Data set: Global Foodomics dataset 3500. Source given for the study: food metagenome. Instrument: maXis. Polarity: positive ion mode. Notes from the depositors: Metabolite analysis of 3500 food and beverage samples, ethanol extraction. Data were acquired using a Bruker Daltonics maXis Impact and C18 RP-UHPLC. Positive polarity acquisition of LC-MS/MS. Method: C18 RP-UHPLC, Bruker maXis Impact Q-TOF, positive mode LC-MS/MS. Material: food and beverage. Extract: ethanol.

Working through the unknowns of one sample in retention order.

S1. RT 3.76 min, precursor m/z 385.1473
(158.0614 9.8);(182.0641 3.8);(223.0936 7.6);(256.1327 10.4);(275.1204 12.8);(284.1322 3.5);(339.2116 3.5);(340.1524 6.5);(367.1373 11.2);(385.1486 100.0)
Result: Precursor loses H2O to 367.1373, C6H10O5 to 223.0936. Ion formula probably C16H26NaO9+. A better scan would help confirm this.

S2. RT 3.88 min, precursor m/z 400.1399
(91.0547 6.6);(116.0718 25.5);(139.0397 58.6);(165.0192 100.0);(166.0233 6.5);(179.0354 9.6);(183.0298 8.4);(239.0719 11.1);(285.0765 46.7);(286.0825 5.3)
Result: Likely formula C21H21NO7 ([M+H]+, ion C21H22NO7+). Likely class: Flavonoids. (p = 0.88)

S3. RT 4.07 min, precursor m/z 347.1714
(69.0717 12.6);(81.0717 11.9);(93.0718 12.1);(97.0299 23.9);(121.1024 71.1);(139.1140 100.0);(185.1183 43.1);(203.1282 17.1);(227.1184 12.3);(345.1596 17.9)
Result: Precursor loses C6H10O5 to 185.1183. By mass alone: 121.1024 C9H13+, 97.0299 C5H5O2+.

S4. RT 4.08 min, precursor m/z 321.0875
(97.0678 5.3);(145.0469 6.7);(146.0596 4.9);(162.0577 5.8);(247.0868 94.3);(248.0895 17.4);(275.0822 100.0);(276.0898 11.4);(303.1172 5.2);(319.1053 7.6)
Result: Precursor loses CH2O2 to 275.0822, C2H2O3 to 247.0868. Ion formula probably C18H13N2O4+. (p = 0.57).
Structure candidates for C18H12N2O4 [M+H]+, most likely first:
2-[2-hydroxy-3-(3-oxoindol-2-yl)-1H-indol-5-yl]acetic acid, O=C(O)Cc1ccc2[nH]c(O)c(C3=Nc4ccccc4C3=O)c2c1, p=0.13
not listed, p=0.87

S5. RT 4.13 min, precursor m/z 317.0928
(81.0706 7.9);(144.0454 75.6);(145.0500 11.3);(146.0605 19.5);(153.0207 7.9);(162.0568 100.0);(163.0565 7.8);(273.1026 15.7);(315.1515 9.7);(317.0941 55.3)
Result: Precursor loses CO2 to 273.1026. Likely formula C19H12N2O3 ([M+H]+, ion C19H13N2O3+). (p = 0.84).
Structure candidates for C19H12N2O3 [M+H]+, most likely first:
bis(8-hydroxyquinolin-2-yl)methanone, O=C(c1ccc2cccc(O)c2n1)c1ccc2cccc(O)c2n1, p=0.28
bis(5-hydroxyisoquinolin-1-yl)methanone, O=C(c1nccc2c(O)cccc12)c1nccc2c(O)cccc12, p=0.10
bis(3-hydroxyquinolin-2-yl)methanone, O=C(c1nc2ccccc2cc1O)c1nc2ccccc2cc1O, p=0.10
not listed, p=0.52

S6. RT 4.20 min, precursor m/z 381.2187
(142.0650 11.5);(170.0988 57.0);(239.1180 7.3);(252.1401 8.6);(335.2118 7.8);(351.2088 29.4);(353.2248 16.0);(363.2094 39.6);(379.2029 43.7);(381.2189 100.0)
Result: Precursor loses H2O to 363.2094, CO to 353.2248, CH2O to 351.2088. Composition C23H29N2O3+; not identified further. (p = 0.93)

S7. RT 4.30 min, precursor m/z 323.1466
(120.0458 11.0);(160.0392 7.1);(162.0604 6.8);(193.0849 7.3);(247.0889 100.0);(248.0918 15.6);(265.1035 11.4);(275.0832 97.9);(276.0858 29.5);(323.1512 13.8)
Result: Ion formula probably C15H24NaO6+. This spectrum alone may not be enough to confirm it. Some main peaks are unassigned, so the spectrum may be mixed.

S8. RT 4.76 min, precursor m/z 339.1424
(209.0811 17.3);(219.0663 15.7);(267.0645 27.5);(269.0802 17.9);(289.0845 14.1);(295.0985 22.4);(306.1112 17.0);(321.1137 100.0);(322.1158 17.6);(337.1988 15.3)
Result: Unknown.

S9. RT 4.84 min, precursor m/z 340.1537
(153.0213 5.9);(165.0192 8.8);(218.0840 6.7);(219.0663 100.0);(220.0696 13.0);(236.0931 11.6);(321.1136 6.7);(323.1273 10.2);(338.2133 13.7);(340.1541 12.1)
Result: Precursor loses NH3 to 323.1273. Ion formula probably C20H22NO4+. A better scan would help confirm this. (p = 0.53)

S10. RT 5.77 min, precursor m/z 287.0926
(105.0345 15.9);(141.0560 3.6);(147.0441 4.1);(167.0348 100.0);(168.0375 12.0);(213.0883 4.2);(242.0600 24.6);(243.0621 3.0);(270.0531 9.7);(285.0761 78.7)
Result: Tentatively COc1cc(O)cc2c1C(=O)CC(c1ccc(O)cc1)O2 or a related isomer (C16H14O5, [M+H]+). (p = 0.53).
Structure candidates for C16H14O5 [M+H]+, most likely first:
Sakuranetin, COc1cc(O)c2c(c1)OC(c1ccc(O)cc1)CC2=O, p=0.23
Helichrysetin, COc1cc(O)cc(O)c1C(=O)C=Cc1ccc(O)cc1, p=0.11
COc1cc(O)cc2c1C(=O)CC(c1ccc(O)cc1)O2, p=0.06
Poriol, Cc1c(O)cc2c(c1O)C(=O)CC(c1ccc(O)cc1)O2, p=0.03
not listed, p=0.57

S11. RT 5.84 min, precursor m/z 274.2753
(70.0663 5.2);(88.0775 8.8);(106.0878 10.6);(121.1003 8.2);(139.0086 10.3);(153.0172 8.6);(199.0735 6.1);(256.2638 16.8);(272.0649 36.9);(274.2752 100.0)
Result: Ion formula probably C16H36NO2+.

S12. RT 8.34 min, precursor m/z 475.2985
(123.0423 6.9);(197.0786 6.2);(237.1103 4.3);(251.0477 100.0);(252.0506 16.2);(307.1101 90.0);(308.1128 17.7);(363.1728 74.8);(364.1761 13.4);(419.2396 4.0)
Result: Likely formula C28H43O4P ([M+H]+, ion C28H44O4P+). Likely class: Organic phosphoric acids and derivatives. (p = 0.88).
Structure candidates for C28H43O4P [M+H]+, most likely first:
bis(2,4-ditert-butylphenyl) hydrogen phosphate, CC(C)(C)c1ccc(OP(=O)(O)Oc2ccc(C(C)(C)C)cc2C(C)(C)C)c(C(C)(C)C)c1, p=0.30
bis(2,6-ditert-butylphenyl) hydrogen phosphate, CC(C)(C)c1cccc(C(C)(C)C)c1OP(=O)(O)Oc1c(C(C)(C)C)cccc1C(C)(C)C, p=0.07
CC(C)(C)CC(C)(C)c1ccc(OP(=O)(O)Oc2ccc(C(C)(C)CC(C)(C)C)cc2)cc1, p=0.04
bis(3,5-ditert-butylphenyl) hydrogen phosphate, CC(C)(C)c1cc(OP(=O)(O)Oc2cc(C(C)(C)C)cc(C(C)(C)C)c2)cc(C(C)(C)C)c1, p=0.03
not listed, p=0.56

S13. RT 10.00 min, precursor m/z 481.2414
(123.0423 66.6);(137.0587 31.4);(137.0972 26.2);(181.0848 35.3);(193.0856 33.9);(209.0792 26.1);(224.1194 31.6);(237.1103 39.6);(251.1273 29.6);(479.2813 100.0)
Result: Likely formula C23H38O9 ([M+Na]+, ion C23H38NaO9+). A better scan would help confirm this. (p = 0.70)

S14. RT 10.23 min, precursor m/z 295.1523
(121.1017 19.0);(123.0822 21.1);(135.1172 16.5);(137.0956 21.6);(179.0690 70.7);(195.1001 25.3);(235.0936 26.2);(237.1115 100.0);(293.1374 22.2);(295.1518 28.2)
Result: By mass alone: 135.1172 C10H15+, 123.0822 C8H11O+, 121.1017 C9H13+.

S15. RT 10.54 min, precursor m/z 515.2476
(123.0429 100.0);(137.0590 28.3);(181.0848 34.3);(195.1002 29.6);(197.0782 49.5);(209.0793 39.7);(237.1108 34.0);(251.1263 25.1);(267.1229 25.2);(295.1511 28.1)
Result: Ion formula probably C23H40NaO11+. A better scan would help confirm this. (p = 0.70)

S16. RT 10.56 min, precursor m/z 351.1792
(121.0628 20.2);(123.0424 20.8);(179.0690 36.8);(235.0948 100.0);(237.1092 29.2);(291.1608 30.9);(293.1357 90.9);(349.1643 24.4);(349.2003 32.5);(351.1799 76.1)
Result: Likely formula C17H28O6 ([M+Na]+, ion C17H28NaO6+). (p = 0.81)

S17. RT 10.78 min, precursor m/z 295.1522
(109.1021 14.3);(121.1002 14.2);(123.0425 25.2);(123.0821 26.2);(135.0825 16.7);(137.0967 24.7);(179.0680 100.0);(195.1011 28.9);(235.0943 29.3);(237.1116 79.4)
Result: By mass alone: 123.0821 C8H11O+, 109.1021 C8H13+. Formula candidates: C14H22F3O3+, score 0.12.

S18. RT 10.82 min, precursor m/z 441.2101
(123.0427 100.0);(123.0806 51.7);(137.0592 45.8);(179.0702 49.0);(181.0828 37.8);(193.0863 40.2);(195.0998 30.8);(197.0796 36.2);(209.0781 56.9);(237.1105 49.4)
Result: Ion formula probably C20H34NaO9+. A better scan would help confirm this. (p = 0.78)

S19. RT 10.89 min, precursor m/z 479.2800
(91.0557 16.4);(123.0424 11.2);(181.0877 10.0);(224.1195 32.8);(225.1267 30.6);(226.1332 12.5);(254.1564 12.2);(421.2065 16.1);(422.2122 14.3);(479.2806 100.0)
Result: By mass alone: 91.0557 C7H7+.

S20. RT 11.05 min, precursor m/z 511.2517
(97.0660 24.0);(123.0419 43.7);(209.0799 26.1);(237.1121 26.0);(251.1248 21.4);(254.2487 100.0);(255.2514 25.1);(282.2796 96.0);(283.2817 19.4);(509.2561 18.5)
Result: By mass alone: 97.0660 C6H9O+.

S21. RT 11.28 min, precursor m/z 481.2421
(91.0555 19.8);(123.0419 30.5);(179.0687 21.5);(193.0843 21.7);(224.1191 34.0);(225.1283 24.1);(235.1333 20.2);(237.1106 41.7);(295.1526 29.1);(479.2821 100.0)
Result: By mass alone: 91.0555 C7H7+.

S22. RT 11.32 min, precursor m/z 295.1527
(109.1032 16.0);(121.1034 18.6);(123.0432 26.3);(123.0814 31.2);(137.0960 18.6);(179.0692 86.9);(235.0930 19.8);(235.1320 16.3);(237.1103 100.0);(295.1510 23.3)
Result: Precursor loses C2H4O2 to 235.1320. Ion formula probably C14H24NaO5+. A better scan would help confirm this. (p = 0.77).
Structure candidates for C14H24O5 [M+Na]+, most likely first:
1,2-bis[(4S)-2,2-dimethyl-1,3-dioxolan-4-yl]but-3-en-2-ol, C=CC(O)(CC1COC(C)(C)O1)C1COC(C)(C)O1, p=0.12
not listed, p=0.88

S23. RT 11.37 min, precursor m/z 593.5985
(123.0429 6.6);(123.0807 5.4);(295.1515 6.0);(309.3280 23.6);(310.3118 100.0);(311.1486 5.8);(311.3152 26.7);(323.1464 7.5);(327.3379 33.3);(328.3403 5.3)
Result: Likely CCCCCCCCCCCCCCCCCC(=O)NCCNC(=O)CCCCCCCCCCCCCCCCC or a close isomer (C38H76N2O2, [M+H]+). Likely class: Fatty Acyls. (p = 0.72).
Structure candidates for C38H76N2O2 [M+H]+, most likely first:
CCCCCCCCCCCCCCCCCC(=O)NCCNC(=O)CCCCCCCCCCCCCCCCC, p=0.72
not listed, p=0.28

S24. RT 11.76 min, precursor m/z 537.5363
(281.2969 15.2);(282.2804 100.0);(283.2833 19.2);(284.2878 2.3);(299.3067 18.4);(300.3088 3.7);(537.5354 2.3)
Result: Tentatively N-[2-(hexadecanoylamino)ethyl]hexadecanamide, CCCCCCCCCCCCCCCC(=O)NCCNC(=O)CCCCCCCCCCCCCCC or a related isomer (C34H68N2O2, [M+H]+). (p = 0.68).
Structure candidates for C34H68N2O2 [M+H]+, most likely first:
N-[2-(hexadecanoylamino)ethyl]hexadecanamide, CCCCCCCCCCCCCCCC(=O)NCCNC(=O)CCCCCCCCCCCCCCC, p=0.68
not listed, p=0.32

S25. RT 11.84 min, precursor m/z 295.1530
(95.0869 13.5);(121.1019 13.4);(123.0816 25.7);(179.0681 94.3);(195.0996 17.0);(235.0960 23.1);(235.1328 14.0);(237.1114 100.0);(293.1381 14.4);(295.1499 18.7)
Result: Precursor loses C2H4O2 to 235.1328. Ion formula probably C14H24NaO5+. A better scan would help confirm this. (p = 0.76).
Structure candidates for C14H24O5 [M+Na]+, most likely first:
1,2-bis[(4S)-2,2-dimethyl-1,3-dioxolan-4-yl]but-3-en-2-ol, C=CC(O)(CC1COC(C)(C)O1)C1COC(C)(C)O1, p=0.12
not listed, p=0.88

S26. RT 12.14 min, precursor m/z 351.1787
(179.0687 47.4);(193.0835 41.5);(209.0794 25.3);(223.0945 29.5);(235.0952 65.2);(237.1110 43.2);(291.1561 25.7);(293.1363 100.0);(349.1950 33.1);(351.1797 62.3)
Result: Likely formula C17H28O6 ([M+Na]+, ion C17H28NaO6+). (p = 0.80)

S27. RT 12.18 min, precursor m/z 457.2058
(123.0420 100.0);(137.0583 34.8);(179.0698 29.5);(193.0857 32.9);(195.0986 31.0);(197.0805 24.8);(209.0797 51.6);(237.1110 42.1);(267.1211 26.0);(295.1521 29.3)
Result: Precursor loses C6H10O5 to 295.1521. Likely formula C20H34O10 ([M+Na]+, ion C20H34NaO10+). (p = 0.83)

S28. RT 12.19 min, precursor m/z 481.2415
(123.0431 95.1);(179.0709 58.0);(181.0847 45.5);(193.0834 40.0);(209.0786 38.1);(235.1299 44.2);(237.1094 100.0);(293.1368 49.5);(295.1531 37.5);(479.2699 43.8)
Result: Likely formula C23H38O9 ([M+Na]+, ion C23H38NaO9+). (p = 0.77)

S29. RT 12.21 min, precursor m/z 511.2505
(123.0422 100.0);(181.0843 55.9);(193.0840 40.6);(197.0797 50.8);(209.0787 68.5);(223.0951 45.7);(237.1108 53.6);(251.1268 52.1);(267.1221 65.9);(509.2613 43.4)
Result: Ion formula probably C22H35N6O8+. This spectrum alone may not be enough to confirm it. (p = 0.66)

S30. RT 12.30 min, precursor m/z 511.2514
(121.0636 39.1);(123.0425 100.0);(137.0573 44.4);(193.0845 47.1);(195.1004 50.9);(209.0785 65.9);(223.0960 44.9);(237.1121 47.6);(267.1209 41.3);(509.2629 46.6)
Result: Ion formula probably C22H35N6O8+. This spectrum alone may not be enough to confirm it. (p = 0.71).
Structure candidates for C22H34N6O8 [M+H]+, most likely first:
CC(NC(=O)C1CCCN1C(=O)CNC(=O)C1CC(O)CN1C(=O)C1CCCN1C(=O)CN)C(=O)O, p=0.45
not listed, p=0.55

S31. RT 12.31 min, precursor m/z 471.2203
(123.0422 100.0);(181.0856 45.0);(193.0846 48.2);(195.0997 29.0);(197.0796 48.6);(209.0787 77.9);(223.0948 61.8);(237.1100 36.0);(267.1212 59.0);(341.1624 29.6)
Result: No annotation.

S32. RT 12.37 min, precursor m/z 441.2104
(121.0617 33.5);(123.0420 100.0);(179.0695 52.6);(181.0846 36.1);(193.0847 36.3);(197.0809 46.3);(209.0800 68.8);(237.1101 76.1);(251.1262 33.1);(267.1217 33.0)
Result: Likely formula C20H34O9 ([M+Na]+, ion C20H34NaO9+). A better scan would help confirm this. (p = 0.80)

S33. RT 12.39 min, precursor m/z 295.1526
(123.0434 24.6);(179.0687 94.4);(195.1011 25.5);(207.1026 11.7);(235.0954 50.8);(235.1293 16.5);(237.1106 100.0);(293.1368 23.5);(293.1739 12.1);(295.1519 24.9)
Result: Ion formula probably C14H24NaO5+. (p = 0.80).
Structure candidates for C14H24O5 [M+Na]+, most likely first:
1,2-bis[(4S)-2,2-dimethyl-1,3-dioxolan-4-yl]but-3-en-2-ol, C=CC(O)(CC1COC(C)(C)O1)C1COC(C)(C)O1, p=0.16
not listed, p=0.84

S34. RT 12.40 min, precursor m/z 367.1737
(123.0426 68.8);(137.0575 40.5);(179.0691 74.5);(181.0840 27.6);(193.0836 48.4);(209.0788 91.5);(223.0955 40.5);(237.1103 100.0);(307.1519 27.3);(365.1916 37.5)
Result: Precursor loses C2H4O2 to 307.1519. Ion formula probably C17H28NaO7+. This spectrum alone may not be enough to confirm it. (p = 0.69)
